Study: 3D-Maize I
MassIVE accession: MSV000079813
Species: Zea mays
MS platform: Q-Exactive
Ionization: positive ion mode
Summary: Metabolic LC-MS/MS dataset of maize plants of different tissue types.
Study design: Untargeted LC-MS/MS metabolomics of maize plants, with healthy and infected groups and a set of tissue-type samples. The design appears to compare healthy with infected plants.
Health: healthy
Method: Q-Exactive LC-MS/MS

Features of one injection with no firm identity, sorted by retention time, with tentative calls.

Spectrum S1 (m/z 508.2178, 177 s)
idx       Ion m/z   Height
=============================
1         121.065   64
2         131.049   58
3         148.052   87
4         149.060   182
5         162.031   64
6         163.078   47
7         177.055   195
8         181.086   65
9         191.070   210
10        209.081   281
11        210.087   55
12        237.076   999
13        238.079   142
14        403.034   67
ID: Ion C25H34NO10+, likely [M+NH4]+ of C25H30O10; structure open. (p = 0.81).
Fragment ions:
121.065 = C8H9O+
131.049 = C9H7O+
149.060 = C9H9O2+
177.055 = C10H9O3+
181.086 = C10H13O3+
191.070 = C11H11O3+
209.081 = C11H13O4+
237.076 = C12H13O5+

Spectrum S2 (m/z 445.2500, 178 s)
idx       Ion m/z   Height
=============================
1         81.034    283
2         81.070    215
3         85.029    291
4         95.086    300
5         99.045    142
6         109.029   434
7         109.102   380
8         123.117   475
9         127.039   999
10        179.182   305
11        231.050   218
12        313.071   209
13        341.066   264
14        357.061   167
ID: By mass alone: 127.039 C6H7O3+, 123.117 C9H15+, 109.102 C8H13+, 109.029 C6H5O2+, 99.045 C5H7O2+, 95.086 C7H11+, 85.029 C4H5O2+, 81.070 C6H9+, 81.034 C5H5O+.

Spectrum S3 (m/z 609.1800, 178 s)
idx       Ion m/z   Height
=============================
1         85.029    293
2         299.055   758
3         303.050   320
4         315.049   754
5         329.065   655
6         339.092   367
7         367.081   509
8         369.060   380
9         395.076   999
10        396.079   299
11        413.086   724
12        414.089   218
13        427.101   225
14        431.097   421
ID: Composition C28H33O15+; not identified further. Class: Flavonoids. (p = 0.99).
Fragment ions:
85.029 = C4H5O2+
299.055 = C16H11O6+
303.050 = C15H11O7+
315.049 = C16H11O7+
329.065 = C17H13O7+
339.092 = C12H19O11+
367.081 = C20H15O7+
369.060 = C19H13O8+
413.086 = C21H17O9+
427.101 = C22H19O9+
431.097 = C21H19O10+

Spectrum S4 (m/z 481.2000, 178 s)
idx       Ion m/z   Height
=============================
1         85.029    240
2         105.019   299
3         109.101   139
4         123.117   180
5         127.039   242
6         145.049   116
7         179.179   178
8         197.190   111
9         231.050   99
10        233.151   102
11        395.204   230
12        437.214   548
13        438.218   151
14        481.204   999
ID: By mass alone: 127.039 C6H7O3+, 123.117 C9H15+, 109.101 C8H13+, 105.019 C3H5O4+, 85.029 C4H5O2+.

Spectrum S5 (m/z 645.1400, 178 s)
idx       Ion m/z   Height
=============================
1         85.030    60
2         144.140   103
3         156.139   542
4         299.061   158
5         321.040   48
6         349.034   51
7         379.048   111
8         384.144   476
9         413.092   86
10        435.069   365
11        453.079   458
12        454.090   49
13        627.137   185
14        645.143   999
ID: Ion C28H30NaO16+, likely [M+Na]+ of C28H30O16; structure open. (p = 0.87).
Fragment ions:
299.061 = C9H15O11+
379.048 = C11H16NaO13+
384.144 = C18H24O9+•
435.069 = C21H16NaO9+
453.079 = C21H18NaO10+
645.143 = precursor

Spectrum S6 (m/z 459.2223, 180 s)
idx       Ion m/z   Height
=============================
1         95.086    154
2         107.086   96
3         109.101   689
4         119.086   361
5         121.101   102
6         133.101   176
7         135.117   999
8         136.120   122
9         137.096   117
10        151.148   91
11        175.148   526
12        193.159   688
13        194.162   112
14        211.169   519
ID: Tentatively CC1=CC(=O)CC(C)(C)C1CCC(C)OC1OC(COC(=O)CC(=O)O)C(O)C(O)C1O or a related isomer (C22H34O10, [M+H]+). Class: Fatty Acyls. (p = 0.69).
Fragment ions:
95.086 = C7H11+
107.086 = C8H11+
109.101 = C8H13+
119.086 = C9H11+
121.101 = C9H13+
133.101 = C10H13+
135.117 = C10H15+
137.096 = C9H13O+
151.148 = C11H19+
175.148 = C13H19+
193.159 = C13H21O+
211.169 = C13H23O2+
Structure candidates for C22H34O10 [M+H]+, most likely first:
CC1=CC(=O)CC(C)(C)C1CCC(C)OC1OC(COC(=O)CC(=O)O)C(O)C(O)C1O (69%)
not listed (31%)

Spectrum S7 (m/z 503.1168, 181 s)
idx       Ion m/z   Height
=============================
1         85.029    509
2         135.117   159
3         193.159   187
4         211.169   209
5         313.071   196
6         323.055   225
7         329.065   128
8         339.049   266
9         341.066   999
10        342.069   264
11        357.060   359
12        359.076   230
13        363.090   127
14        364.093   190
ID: Ion formula probably C24H23O12+. (p = 0.62).
Fragment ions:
85.029 = C4H5O2+
135.117 = C10H15+
313.071 = C17H13O6+
323.055 = C18H11O6+
329.065 = C17H13O7+
341.066 = C18H13O7+
357.060 = C18H13O8+
359.076 = C18H15O8+

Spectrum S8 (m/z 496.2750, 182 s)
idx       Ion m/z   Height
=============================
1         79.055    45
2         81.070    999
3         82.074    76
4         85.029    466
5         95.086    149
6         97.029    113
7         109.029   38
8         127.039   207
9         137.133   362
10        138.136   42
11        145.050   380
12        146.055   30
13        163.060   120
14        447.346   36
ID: Tentatively Jasminoside N, CC(C)=CCCC(C)=CCOC1OC(COC2OC(CO)C(O)C(O)C2O)C(O)C(O)C1O or a related isomer (C22H38O11, [M+NH4]+). (p = 0.51).
Fragment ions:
79.055 = C6H7+
81.070 = C6H9+
85.029 = C4H5O2+
95.086 = C7H11+
97.029 = C5H5O2+
127.039 = C6H7O3+
137.133 = C10H17+
145.050 = C6H9O4+
163.060 = C6H11O5+
Structure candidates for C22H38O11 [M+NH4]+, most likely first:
Jasminoside N, CC(C)=CCCC(C)=CCOC1OC(COC2OC(CO)C(O)C(O)C2O)C(O)C(O)C1O (12%)
C=CC(C)(CCC=C(C)C)OC1OC(CO)C(OC2OC(CO)C(O)C(O)C2O)C(O)C1O (9%)
CC(C)=CCCC(C)=CCOC1OC(CO)C(OC2OC(CO)C(O)C(O)C2O)C(O)C1O (6%)
C=CC(C)(CCC=C(C)C)OC1OC(COC2OC(CO)C(O)C(O)C2O)C(O)C(O)C1O (in silico) (3%)
not listed (70%)

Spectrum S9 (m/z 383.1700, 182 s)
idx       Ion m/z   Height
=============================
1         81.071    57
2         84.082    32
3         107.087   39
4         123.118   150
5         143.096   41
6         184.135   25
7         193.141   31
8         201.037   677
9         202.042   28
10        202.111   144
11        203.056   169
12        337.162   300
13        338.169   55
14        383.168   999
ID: Ion C17H28NaO8+, likely [M+Na]+ of C17H28O8; structure open. (p = 0.81).
Fragment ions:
81.071 = C6H9+
107.087 = C8H11+
201.037 = C6H10NaO6+
203.056 = C8H11O6+
337.162 = C16H26NaO6+ (CH2O2 lost)
383.168 = precursor

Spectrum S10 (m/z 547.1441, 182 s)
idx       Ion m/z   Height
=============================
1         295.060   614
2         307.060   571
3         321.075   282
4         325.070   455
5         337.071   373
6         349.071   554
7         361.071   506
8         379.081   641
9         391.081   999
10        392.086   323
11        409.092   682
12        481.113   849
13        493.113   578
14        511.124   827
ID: Composition C26H27O13+; not identified further. (p = 1.00).
Fragment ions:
295.060 = C17H11O5+
307.060 = C18H11O5+
325.070 = C18H13O6+
337.071 = C19H13O6+
349.071 = C20H13O6+
379.081 = C21H15O7+
409.092 = C22H17O8+
481.113 = C25H21O10+ (CH6O3 lost)
493.113 = C26H21O10+ (3 H2O lost)
511.124 = C26H23O11+ (2 H2O lost)

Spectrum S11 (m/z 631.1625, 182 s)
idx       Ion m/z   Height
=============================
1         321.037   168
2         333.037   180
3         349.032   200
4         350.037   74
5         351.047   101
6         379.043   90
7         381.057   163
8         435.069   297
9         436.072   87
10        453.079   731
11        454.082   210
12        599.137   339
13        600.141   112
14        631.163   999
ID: Tentatively COc1cc2oc(-c3ccc(O)c(O)c3)cc(=O)c2c(O)c1C1OC(CO)C(O)C(O)C1OC1OC(C)C(O)C(O)C1O or a related isomer (C28H32O15, [M+Na]+). (p = 0.50).
Fragment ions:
321.037 = C16H10NaO6+
333.037 = C17H10NaO6+
349.032 = C17H10NaO7+
379.043 = C18H12NaO8+
381.057 = C18H14NaO8+
435.069 = C21H16NaO9+
453.079 = C21H18NaO10+
599.137 = C27H28NaO14+ (CH4O lost)
631.163 = precursor

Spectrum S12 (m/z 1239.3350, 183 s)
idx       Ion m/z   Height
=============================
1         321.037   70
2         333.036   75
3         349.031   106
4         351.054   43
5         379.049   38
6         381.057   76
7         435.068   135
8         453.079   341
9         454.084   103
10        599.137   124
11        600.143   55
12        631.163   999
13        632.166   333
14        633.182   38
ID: Ion formula probably C56H64NaO30+. Some main peaks are unassigned, so the spectrum may be mixed.

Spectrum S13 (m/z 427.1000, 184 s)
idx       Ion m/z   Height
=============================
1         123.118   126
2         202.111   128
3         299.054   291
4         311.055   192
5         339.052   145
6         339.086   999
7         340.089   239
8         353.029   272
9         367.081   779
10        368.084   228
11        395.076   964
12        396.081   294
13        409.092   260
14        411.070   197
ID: Ion formula probably C22H19O9+. May be an in-source fragment. (p = 0.65).
Fragment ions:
299.054 = C16H11O6+
311.055 = C17H11O6+
339.052 = C18H11O7+ (C4H8O2 lost)
339.086 = C19H15O6+ (C3H4O3 lost)
367.081 = C20H15O7+ (C2H4O2 lost)
395.076 = C21H15O8+ (CH4O lost)
409.092 = C22H17O8+ (H2O lost)
411.070 = C21H15O9+ (CH4 lost)

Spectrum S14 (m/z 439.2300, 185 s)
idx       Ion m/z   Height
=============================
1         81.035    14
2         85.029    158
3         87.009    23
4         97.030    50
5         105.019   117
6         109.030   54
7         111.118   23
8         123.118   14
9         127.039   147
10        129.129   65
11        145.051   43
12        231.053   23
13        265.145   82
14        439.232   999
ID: Ion formula probably C21H36NaO8+. (p = 0.66).
Fragment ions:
85.029 = C4H5O2+
87.009 = C3H3O3+
105.019 = C3H5O4+
123.118 = C9H15+
127.039 = C6H7O3+
265.145 = C15H21O4+
439.232 = precursor

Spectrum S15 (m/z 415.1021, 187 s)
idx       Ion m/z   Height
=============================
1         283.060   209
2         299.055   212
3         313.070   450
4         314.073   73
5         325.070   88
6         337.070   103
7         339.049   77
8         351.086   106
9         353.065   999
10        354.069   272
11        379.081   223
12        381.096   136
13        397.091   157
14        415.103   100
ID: Ion C21H19O9+, likely [M+H]+ of C21H18O9; structure open. Class: Flavonoids. (p = 0.86).
Fragment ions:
283.060 = C16H11O5+
299.055 = C16H11O6+
313.070 = C17H13O6+
325.070 = C18H13O6+ (C3H6O3 lost)
337.070 = C19H13O6+ (C2H6O3 lost)
339.049 = C18H11O7+ (C3H8O2 lost)
351.086 = C20H15O6+ (CH2O2 + H2O lost)
353.065 = C19H13O7+ (C2H6O2 lost)
379.081 = C21H15O7+ (2 H2O lost)
397.091 = C21H17O8+ (H2O lost)
415.103 = precursor
Structure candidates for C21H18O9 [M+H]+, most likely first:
CC1OC(c2c(O)cc(O)c3c(=O)cc(-c4ccc(O)c(O)c4)oc23)CC(=O)C1O (10%)
not listed (90%)

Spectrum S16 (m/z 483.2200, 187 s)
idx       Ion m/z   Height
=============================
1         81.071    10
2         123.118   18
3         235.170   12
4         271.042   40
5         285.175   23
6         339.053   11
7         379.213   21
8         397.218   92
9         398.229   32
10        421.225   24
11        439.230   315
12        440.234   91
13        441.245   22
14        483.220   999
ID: Ion C22H36NaO10+, likely [M+Na]+ of C22H36O10; structure open. (p = 0.84).
Fragment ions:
123.118 = C9H15+
271.042 = C9H12NaO8+
379.213 = C21H31O6+
439.230 = C21H36NaO8+ (CO2 lost)
483.220 = precursor

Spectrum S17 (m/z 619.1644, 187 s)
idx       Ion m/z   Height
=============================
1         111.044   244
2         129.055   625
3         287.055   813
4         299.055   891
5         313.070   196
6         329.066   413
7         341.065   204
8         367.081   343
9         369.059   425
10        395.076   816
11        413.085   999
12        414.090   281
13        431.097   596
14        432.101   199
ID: Ion C29H31O15+, likely [M+H]+ of C29H30O15; structure open. (p = 0.96).
Fragment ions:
111.044 = C6H7O2+
129.055 = C6H9O3+
287.055 = C15H11O6+
299.055 = C16H11O6+
313.070 = C17H13O6+
329.066 = C17H13O7+
341.065 = C18H13O7+
367.081 = C20H15O7+
395.076 = C21H15O8+
431.097 = C21H19O10+
Structure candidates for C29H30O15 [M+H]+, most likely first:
CC(=O)OC1C(O)C(C)OC(OC2C(=O)C(O)C(C)OC2c2c(O)cc3oc(-c4ccc(O)c(O)c4)cc(=O)c3c2O)C1O (in silico) (12%)
CC(=O)OC1C(C)OC(OC2C(=O)C(O)C(C)OC2c2c(O)cc3oc(-c4ccc(O)c(O)c4)cc(=O)c3c2O)C(O)C1O (in silico) (3%)
not listed (85%)

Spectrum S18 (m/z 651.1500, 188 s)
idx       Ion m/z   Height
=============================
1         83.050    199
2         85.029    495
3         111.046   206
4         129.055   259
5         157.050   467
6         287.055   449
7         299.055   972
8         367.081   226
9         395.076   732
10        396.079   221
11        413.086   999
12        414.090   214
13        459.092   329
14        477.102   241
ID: By mass alone: 129.055 C6H9O3+, 85.029 C4H5O2+, 83.050 C5H7O+.

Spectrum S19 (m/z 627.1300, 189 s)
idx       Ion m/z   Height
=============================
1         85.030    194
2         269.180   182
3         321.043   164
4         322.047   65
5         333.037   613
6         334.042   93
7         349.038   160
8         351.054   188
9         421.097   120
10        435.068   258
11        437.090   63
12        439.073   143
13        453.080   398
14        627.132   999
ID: Ion formula probably C28H28NaO15+. Another ion of the same compound would help confirm this. (p = 0.61).
Fragment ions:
321.043 = C9H14NaO11+
333.037 = C17H10NaO6+
349.038 = C10H14NaO12+
351.054 = C10H16NaO12+
435.068 = C21H16NaO9+
439.073 = C15H19O15+
453.080 = C21H18NaO10+
627.132 = precursor

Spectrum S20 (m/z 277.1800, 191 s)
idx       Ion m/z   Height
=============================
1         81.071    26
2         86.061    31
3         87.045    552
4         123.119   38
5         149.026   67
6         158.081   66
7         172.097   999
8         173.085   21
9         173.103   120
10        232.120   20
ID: Composition C17H25O3+; not identified further. May be an in-source fragment. Some main peaks are unassigned, so the spectrum may be mixed.

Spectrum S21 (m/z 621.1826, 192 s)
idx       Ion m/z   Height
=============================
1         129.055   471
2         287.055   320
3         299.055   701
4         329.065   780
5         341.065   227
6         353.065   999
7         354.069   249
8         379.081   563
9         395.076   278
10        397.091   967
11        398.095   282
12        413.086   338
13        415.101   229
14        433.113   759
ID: Tentatively CC(=O)OC1C(OC2C(c3c(O)cc4oc(-c5ccc(O)cc5)cc(=O)c4c3O)OC(CO)C(O)C2O)OC(C)C(O)C1O or a related isomer (C29H32O15, [M+H]+). (p = 0.51).
Fragment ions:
129.055 = C6H9O3+
287.055 = C15H11O6+
299.055 = C16H11O6+
329.065 = C17H13O7+
341.065 = C18H13O7+
353.065 = C19H13O7+
379.081 = C21H15O7+
395.076 = C21H15O8+
397.091 = C21H17O8+
413.086 = C21H17O9+
433.113 = C21H21O10+

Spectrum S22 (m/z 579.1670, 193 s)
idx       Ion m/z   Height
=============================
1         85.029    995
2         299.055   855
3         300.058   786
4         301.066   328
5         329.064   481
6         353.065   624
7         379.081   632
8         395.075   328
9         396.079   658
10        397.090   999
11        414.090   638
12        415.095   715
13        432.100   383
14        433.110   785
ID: Ion C27H31O14+, likely [M+H]+ of C27H30O14; structure open.

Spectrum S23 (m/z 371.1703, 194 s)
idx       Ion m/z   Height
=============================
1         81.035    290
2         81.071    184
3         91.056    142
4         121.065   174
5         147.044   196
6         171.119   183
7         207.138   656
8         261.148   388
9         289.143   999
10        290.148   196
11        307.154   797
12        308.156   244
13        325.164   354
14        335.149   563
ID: Ion C18H27O8+, likely [M+H]+ of C18H26O8; structure open. (p = 0.89).
Fragment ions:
121.065 = C8H9O+
147.044 = C9H7O2+
207.138 = C13H19O2+
261.148 = C16H21O3+
289.143 = C17H21O4+ (CH6O4 lost)
307.154 = C17H23O5+ (CH2O2 + H2O lost)
325.164 = C17H25O6+ (CH2O2 lost)
335.149 = C18H23O6+ (2 H2O lost)
Structure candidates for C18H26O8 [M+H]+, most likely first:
C=CCCCCCCCCC1CC2(OC(=O)C(O)C2(O)C(=O)O)C(=O)O1 (10%)
not listed (90%)

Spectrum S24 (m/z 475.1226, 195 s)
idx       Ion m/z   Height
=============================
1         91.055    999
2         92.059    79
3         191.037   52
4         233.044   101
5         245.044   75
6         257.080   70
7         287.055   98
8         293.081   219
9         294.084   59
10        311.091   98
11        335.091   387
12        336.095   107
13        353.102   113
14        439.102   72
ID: Ion formula probably C23H23O11+. (p = 0.83).
Fragment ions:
91.055 = C7H7+
233.044 = C12H9O5+
245.044 = C13H9O5+
257.080 = C15H13O4+
287.055 = C15H11O6+
293.081 = C18H13O4+
311.091 = C18H15O5+
335.091 = C20H15O5+
353.102 = C20H17O6+
439.102 = C23H19O9+ (2 H2O lost)

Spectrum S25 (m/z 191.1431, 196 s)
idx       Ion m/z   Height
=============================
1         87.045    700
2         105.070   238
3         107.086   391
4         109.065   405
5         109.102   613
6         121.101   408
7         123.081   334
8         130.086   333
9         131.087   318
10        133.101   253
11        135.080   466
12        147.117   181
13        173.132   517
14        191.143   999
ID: Composition C13H19O+; not identified further. (p = 1.00).
Fragment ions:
105.070 = C8H9+ (C5H10O lost)
107.086 = C8H11+ (C5H8O lost)
109.065 = C7H9O+ (C6H10 lost)
109.102 = C8H13+ (C5H6O lost)
121.101 = C9H13+ (C4H6O lost)
123.081 = C8H11O+ (C5H8 lost)
133.101 = C10H13+ (C3H6O lost)
135.080 = C9H11O+ (C4H8 lost)
147.117 = C11H15+ (C2H4O lost)
173.132 = C13H17+ (H2O lost)
191.143 = precursor
Structure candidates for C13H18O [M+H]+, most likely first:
4-(2,6,6-trimethylcyclohex-2-en-1-ylidene)but-3-en-2-one, CC(=O)C=C=C1C(C)=CCCC1(C)C (32%)
4-[(E)-but-2-enylidene]-3,5,5-trimethylcyclohex-2-en-1-one, CC=CC=C1C(C)=CC(=O)CC1(C)C (7%)
not listed (61%)

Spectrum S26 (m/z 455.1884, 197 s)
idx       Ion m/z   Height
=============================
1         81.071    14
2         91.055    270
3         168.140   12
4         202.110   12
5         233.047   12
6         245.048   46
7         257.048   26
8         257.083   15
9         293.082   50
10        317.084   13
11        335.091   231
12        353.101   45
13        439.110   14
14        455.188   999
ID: Composition C20H32NaO10+; not identified further. Another ion of the same compound would help confirm this.

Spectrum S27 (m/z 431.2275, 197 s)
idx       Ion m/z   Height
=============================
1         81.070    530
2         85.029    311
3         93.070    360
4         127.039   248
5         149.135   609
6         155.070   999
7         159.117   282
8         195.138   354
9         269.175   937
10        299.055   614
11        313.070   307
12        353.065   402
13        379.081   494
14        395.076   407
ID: Losses from the precursor: C6H10O5 to 269.175. By mass alone: 159.117 C12H15+, 127.039 C6H7O3+, 93.070 C7H9+, 85.029 C4H5O2+, 81.070 C6H9+.

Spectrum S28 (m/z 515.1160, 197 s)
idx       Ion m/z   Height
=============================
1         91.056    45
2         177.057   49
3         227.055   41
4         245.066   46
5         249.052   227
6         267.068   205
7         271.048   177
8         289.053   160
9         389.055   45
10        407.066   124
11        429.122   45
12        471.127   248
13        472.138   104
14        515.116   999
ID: Composition C23H24NaO12+; not identified further. Another ion of the same compound would help confirm this.

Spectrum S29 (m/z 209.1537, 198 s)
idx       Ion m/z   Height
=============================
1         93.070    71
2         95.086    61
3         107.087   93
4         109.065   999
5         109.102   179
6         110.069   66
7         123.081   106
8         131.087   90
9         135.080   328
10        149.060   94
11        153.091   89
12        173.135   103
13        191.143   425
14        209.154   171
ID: Ion C13H21O2+, likely [M+H]+ of C13H20O2; structure open. (p = 0.84).
Fragment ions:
93.070 = C7H9+
95.086 = C7H11+
109.065 = C7H9O+
109.102 = C8H13+
123.081 = C8H11O+ (C5H10O lost)
135.080 = C9H11O+ (C4H10O lost)
153.091 = C9H13O2+ (C4H8 lost)
191.143 = C13H19O+ (H2O lost)
209.154 = precursor
